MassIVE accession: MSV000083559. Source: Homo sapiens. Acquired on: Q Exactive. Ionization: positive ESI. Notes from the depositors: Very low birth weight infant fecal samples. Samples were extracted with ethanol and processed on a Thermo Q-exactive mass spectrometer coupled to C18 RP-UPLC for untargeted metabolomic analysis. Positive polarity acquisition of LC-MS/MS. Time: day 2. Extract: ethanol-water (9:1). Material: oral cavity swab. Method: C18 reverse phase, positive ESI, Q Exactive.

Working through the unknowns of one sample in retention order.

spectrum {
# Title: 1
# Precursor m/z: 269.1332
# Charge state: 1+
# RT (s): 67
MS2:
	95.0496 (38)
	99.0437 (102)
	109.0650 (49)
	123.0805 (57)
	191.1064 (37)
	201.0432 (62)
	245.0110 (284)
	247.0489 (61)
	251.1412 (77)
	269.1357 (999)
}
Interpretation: Low-mass fragments fit 109.0650 C7H9O+, 95.0496 C6H7O+. Formula: undetermined. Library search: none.

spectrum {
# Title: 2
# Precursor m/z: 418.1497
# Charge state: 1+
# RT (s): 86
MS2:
	116.0709 (98) [C5H10NO2+]
	123.0442 (145) [C7H7O2+]
	139.0390 (118) [C7H7O3+]
	144.0811 (187) [C10H10N+]
	151.0390 (307) [C8H7O3+]
	181.0497 (83) [C9H9O4+]
	193.0498 (79) [C10H9O4+]
	217.0988 (112)
	303.0859 (999) [C16H15O6+]
	304.0894 (180)
}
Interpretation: Ion C21H24NO8+, likely [M+H]+ of C21H23NO8; structure open.
Possible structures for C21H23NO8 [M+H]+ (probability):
O=C(O)C1CCCN1Cc1c(O)cc(O)c2c1OC(c1ccc(O)c(O)c1)C(O)C2 (in silico) 0.16
something else 0.84

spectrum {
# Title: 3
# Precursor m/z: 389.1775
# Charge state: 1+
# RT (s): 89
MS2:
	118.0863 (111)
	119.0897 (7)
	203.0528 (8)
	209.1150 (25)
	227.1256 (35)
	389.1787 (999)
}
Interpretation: Losses from the precursor: C6H10O5 to 227.1256, C6H12O6 to 209.1150. Low-mass fragments fit 118.0863 C5H12NO2+. Formula: undetermined. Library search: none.

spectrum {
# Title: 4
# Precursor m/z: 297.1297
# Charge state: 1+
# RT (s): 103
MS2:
	95.0491 (49) [C6H7O+]
	95.0855 (36) [C7H11+]
	99.0442 (69) [C5H7O2+]
	109.0648 (51) [C7H9O+]
	151.0392 (43) [C8H7O3+]
	155.0316 (164) [C5H8NaO4+]
	165.0892 (83) [C8H14NaO2+]
	181.0847 (45) [C8H14NaO3+]
	279.1208 (49) [C13H20NaO5+]
	297.1305 (999) [C13H22NaO6+ precursor]
}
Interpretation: Ion C13H22NaO6+, likely [M+Na]+ of C13H22O6; structure open.

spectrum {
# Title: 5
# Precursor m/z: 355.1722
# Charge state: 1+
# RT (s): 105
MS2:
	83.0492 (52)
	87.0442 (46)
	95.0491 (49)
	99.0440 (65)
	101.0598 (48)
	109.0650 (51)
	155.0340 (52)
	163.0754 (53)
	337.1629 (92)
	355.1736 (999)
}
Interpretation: Losses from the precursor: H2O to 337.1629. Low-mass fragments fit 109.0650 C7H9O+, 87.0442 C4H7O2+. Formula: undetermined. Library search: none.

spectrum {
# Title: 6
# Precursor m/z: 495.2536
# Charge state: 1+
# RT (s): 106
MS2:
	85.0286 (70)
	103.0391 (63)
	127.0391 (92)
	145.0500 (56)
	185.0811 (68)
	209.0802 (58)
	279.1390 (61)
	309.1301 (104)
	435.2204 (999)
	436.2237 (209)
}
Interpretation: Low-mass fragments fit 103.0391 C4H7O3+, 85.0286 C4H5O2+. Formula: undetermined. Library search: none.

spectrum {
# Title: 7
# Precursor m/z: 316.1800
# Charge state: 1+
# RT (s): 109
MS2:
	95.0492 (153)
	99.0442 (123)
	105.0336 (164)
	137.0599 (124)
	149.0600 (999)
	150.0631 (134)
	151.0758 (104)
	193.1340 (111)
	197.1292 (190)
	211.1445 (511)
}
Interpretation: Low-mass fragments fit 99.0442 C5H7O2+. Formula: undetermined. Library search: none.

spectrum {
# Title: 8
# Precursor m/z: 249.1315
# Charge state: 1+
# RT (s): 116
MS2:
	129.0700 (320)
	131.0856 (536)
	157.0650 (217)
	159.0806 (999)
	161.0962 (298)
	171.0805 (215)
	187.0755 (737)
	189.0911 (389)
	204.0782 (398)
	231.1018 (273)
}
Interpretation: Low-mass fragments fit 131.0856 C10H11+, 129.0700 C10H9+. Formula: undetermined. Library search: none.

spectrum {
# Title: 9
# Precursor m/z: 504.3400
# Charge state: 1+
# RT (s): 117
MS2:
	87.0441 (220) [C4H7O2+]
	89.0598 (816) [C4H9O2+]
	103.0391 (999) [C4H7O3+]
	131.0493 (651) [C9H7O+]
	133.0861 (622) [C6H13O3+]
	163.0755 (290) [C10H11O2+]
	177.1128 (180) [C8H17O4+]
	181.0497 (698) [C9H9O4+]
	267.1564 (406)
	277.1043 (221)
}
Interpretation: Ion C22H50NO11+, likely [M+NH4]+ of C22H46O11; structure open.
Possible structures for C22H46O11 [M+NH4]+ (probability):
CCOCCOCCOCCOCCOCCOCCOCCOCCOCCOCCO 0.09
OCCOCCOCCOCCOCCCCOCCOCCOCCOCCOCCO 0.06
something else 0.85

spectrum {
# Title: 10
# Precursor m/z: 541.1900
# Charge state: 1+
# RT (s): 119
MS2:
	85.0286 (69) [C4H5O2+]
	137.0599 (117) [C8H9O2+]
	151.0756 (82) [C9H11O2+]
	163.0756 (73) [C10H11O2+]
	181.0497 (630) [C9H9O4+]
	189.0912 (185) [C12H13O2+]
	207.1019 (103) [C12H15O3+]
	219.1020 (999) [C13H15O3+]
	220.1053 (181)
	541.1871 (85) [C23H34NaO13+ precursor]
}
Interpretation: Ion C23H34NaO13+, likely [M+Na]+ of C23H34O13; structure open. This scan alone may not settle the call.
Possible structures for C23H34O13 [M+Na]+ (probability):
COc1cc(CCCO)cc(OC)c1OC1OC(COC(=O)CC(C)(O)CC(=O)O)C(O)C(O)C1O (in silico) 0.11
something else 0.89

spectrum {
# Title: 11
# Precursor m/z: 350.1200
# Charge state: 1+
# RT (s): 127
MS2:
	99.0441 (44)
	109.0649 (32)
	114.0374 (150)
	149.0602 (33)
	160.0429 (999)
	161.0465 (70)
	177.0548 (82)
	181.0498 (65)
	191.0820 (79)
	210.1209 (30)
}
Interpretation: Candidate ion formulas, none certain: C13H24N3O4S2+ (93% of fragment height). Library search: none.

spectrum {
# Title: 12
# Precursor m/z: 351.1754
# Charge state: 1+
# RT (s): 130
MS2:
	87.0443 (25) [C4H7O2+]
	89.0598 (231) [C4H9O2+]
	93.0699 (26) [C7H9+]
	99.0442 (36) [C5H7O2+]
	107.0857 (28) [C8H11+]
	133.0861 (79) [C6H13O3+]
	149.0960 (24) [C10H13O+]
	153.1275 (92) [C10H17O+]
	177.1121 (30) [C8H17O4+]
	351.1785 (999) [C17H28NaO6+ precursor]
}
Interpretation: Best ion formula, uncertain: C17H28NaO6+. The call may need more than this one scan.

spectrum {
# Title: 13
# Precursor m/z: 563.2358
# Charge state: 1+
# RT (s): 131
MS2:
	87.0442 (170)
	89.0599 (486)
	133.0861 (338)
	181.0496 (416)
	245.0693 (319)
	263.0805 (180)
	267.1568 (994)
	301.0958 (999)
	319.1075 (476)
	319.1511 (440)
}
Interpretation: Low-mass fragments fit 89.0599 C4H9O2+, 87.0442 C4H7O2+. Often a marker: 89.0599 (polyethylene glycol unit); isomers are possible. Formula: undetermined. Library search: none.

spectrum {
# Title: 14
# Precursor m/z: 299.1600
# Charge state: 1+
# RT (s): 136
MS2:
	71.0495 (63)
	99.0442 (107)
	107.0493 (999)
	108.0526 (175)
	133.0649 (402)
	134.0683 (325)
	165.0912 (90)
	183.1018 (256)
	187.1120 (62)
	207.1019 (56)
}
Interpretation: Low-mass fragments fit 71.0495 C4H7O+. Candidate ion formulas, none certain: C14H23N2O5+ (97% of fragment height). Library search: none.

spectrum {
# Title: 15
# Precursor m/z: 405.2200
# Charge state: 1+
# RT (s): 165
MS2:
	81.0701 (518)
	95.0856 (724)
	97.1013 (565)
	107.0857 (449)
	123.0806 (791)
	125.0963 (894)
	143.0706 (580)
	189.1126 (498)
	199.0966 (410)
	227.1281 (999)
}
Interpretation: Low-mass fragments fit 143.0706 C7H11O3+, 107.0857 C8H11+, 97.1013 C7H13+, 95.0856 C7H11+, 81.0701 C6H9+. Formula: undetermined. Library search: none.

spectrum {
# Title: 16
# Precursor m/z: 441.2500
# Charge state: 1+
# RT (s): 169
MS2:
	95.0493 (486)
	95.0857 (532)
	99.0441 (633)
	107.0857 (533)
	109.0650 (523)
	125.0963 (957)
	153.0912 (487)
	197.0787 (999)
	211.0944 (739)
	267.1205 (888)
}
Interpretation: Low-mass fragments fit 109.0650 C7H9O+, 107.0857 C8H11+, 95.0857 C7H11+. Candidate ion formulas, none certain: C24H33N4O4+ (100% of fragment height). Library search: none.

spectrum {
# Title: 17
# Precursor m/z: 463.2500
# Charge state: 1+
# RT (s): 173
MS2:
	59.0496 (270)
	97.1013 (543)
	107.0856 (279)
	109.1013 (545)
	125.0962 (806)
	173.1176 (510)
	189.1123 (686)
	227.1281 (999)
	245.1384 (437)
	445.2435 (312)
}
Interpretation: Low-mass fragments fit 173.1176 C9H17O3+, 109.1013 C8H13+, 107.0856 C8H11+, 97.1013 C7H13+, 59.0496 C3H7O+. Candidate ion formulas, none certain: C20H40NaO10+ (100% of fragment height). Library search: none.

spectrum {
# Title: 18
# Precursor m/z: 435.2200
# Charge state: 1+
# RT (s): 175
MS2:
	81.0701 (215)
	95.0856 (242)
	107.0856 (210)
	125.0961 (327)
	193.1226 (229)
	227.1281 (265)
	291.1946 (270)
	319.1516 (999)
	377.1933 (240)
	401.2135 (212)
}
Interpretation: Low-mass fragments fit 107.0856 C8H11+, 95.0856 C7H11+, 81.0701 C6H9+. Candidate ion formulas, none certain: C24H35O5S+ (91% of fragment height). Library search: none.

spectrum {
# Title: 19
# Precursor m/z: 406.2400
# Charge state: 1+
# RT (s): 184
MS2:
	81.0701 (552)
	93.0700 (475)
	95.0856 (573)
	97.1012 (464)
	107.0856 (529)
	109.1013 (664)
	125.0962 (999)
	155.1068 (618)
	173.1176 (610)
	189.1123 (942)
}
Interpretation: Low-mass fragments fit 173.1176 C9H17O3+, 109.1013 C8H13+, 107.0856 C8H11+, 97.1012 C7H13+, 95.0856 C7H11+, 93.0700 C7H9+, 81.0701 C6H9+. Formula: undetermined. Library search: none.

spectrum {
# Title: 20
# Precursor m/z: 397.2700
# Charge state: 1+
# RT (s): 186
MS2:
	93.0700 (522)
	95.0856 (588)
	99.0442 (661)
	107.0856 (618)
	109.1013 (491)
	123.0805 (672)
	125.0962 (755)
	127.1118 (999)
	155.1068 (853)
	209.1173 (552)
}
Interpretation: Low-mass fragments fit 109.1013 C8H13+, 107.0856 C8H11+, 95.0856 C7H11+, 93.0700 C7H9+. Formula: undetermined. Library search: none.

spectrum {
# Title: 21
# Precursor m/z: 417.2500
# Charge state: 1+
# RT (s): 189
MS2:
	81.0701 (580) [C6H9+]
	83.0857 (640) [C6H11+]
	99.0441 (915) [C5H7O2+]
	109.1013 (741) [C8H13+]
	111.0806 (606) [C7H11O+]
	125.0962 (690)
	151.0755 (790) [C9H11O2+]
	213.1122 (999) [C11H17O4+]
	227.1278 (645) [C12H19O4+]
	399.2389 (642) [C21H35O7+]
}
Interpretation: Best ion formula, uncertain: C21H37O8+. This ion alone may not settle the call.

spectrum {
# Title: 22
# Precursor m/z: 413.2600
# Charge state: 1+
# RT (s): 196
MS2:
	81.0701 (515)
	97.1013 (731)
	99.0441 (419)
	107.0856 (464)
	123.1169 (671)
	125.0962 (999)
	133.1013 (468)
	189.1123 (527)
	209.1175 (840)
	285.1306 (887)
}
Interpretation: Low-mass fragments fit 133.1013 C10H13+, 123.1169 C9H15+, 107.0856 C8H11+, 97.1013 C7H13+, 81.0701 C6H9+. Formula: undetermined. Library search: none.

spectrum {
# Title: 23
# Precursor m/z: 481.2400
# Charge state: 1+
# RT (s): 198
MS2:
	81.0700 (554) [C6H9+]
	93.0700 (551) [C7H9+]
	95.0857 (670) [C7H11+]
	99.0441 (612) [C5H7O2+]
	107.0857 (668) [C8H11+]
	109.0649 (501) [C7H9O+]
	123.0419 (484) [C5H8NaO2+]
	123.0806 (497)
	125.0963 (859)
	481.2427 (999) [C23H38NaO9+ precursor]
}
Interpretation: Ion C23H38NaO9+, likely [M+Na]+ of C23H38O9; structure open. This ion alone may not settle the call.

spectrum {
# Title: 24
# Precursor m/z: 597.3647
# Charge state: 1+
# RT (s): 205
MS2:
	93.0700 (169) [C7H9+]
	95.0857 (161) [C7H11+]
	99.0440 (209) [C5H7O2+]
	107.0856 (267) [C8H11+]
	109.0648 (200) [C7H9O+]
	109.1013 (158) [C8H13+]
	121.1013 (154)
	123.0805 (195)
	125.0961 (347)
	597.3671 (999) [C32H53O10+ precursor]
}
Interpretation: Best ion formula, uncertain: C32H53O10+. This ion alone may not settle the call.

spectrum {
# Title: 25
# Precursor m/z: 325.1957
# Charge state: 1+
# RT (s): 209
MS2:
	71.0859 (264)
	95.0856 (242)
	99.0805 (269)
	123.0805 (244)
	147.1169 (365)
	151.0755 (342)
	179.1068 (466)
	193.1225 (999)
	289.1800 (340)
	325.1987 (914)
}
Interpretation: Low-mass fragments fit 147.1169 C11H15+, 95.0856 C7H11+, 71.0859 C5H11+. Formula: undetermined. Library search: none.

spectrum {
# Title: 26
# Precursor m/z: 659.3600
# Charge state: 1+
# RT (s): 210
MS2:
	83.0857 (192) [C6H11+]
	89.0598 (172) [C4H9O2+]
	97.1013 (409) [C7H13+]
	107.0857 (267) [C8H11+]
	121.1014 (179)
	125.0963 (604)
	163.1120 (320) [C11H15O+]
	189.1124 (339) [C9H17O4+]
	227.1282 (999) [C12H19O4+]
	265.1436 (173) [C15H21O4+]
}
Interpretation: Best ion formula, uncertain: C31H56NaO13+. The call may need more than this one scan.

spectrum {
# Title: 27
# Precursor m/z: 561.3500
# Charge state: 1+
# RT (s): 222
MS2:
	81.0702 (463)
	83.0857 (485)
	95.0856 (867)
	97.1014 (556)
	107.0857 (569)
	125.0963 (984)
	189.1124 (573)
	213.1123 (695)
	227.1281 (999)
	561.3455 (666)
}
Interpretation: Low-mass fragments fit 107.0857 C8H11+, 97.1014 C7H13+, 95.0856 C7H11+, 83.0857 C6H11+, 81.0702 C6H9+. Candidate ion formulas, none certain: C26H49N4O9+ (100% of fragment height). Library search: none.

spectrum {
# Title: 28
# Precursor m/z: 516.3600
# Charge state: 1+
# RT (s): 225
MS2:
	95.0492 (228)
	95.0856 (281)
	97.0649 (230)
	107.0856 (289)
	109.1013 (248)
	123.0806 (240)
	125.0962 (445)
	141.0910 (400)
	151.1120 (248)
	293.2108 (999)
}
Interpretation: Low-mass fragments fit 151.1120 C10H15O+, 109.1013 C8H13+, 107.0856 C8H11+, 95.0856 C7H11+. Formula: undetermined. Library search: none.

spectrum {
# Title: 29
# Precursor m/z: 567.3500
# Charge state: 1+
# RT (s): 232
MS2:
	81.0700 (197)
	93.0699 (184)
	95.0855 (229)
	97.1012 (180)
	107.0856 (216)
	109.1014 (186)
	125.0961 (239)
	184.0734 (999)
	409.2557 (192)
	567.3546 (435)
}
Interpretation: Low-mass fragments fit 109.1014 C8H13+, 107.0856 C8H11+, 97.1012 C7H13+, 95.0855 C7H11+, 93.0699 C7H9+, 81.0700 C6H9+. Formula: undetermined. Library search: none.

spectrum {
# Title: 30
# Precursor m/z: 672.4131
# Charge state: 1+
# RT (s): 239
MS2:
	81.0701 (818) [C6H9+]
	89.0597 (715) [C4H9O2+]
	93.0700 (707) [C7H9+]
	95.0856 (999) [C7H11+]
	97.1015 (659) [C7H13+]
	107.0856 (721) [C8H11+]
	109.1013 (802) [C8H13+]
	125.0964 (967)
	227.1273 (807) [C12H19O4+]
	313.2740 (640) [C19H37O3+]
}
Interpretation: Ion C31H62NO14+, likely [M+NH4]+ of C31H58O14; structure open. This scan alone may not settle the call.

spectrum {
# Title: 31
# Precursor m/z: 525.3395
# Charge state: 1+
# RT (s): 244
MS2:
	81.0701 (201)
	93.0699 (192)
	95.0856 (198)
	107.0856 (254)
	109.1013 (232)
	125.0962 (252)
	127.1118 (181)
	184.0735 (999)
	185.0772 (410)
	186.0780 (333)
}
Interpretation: Low-mass fragments fit 109.1013 C8H13+, 107.0856 C8H11+, 95.0856 C7H11+, 93.0699 C7H9+, 81.0701 C6H9+. Formula: undetermined. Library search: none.

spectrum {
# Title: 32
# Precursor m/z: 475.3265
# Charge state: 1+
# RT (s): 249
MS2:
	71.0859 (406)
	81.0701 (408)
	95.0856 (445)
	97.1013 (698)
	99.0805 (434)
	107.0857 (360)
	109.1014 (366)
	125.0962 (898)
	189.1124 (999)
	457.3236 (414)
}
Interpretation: Candidate ion formulas, none certain: C25H47O8+ (95% of fragment height). The first would be C25H46O8 as [M+H]+. Assuming C25H47O8+: fragments: 189.1124 C9H17O4+, 109.1014 C8H13+, 107.0857 C8H11+, 99.0805 C6H11O+, 97.1013 C7H13+, 95.0856 C7H11+, 81.0701 C6H9+, 71.0859 C5H11+. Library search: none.

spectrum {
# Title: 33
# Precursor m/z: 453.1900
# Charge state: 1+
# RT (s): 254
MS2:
	57.0704 (395) [C4H9+]
	71.0859 (378) [C5H11+]
	85.1014 (315) [C6H13+]
	89.0598 (999)
	95.0855 (227) [C7H11+]
	133.0860 (543)
	177.1123 (160)
	283.1745 (141)
	437.3480 (177)
	453.1888 (252) [C24H30NaO7+ precursor]
}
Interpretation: Best ion formula, uncertain: C24H30NaO7+. This ion alone may not settle the call.

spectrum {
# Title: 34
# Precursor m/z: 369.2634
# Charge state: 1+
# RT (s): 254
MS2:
	81.0701 (33)
	95.0491 (35)
	95.0857 (38)
	99.0806 (22)
	105.0336 (999) [C7H5O+]
	106.0369 (57)
	107.0854 (21)
	109.1011 (22)
	163.0755 (461) [C10H11O2+]
	164.0790 (32)
}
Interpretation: Best ion formula, uncertain: C21H37O5+. This ion alone may not settle the call.
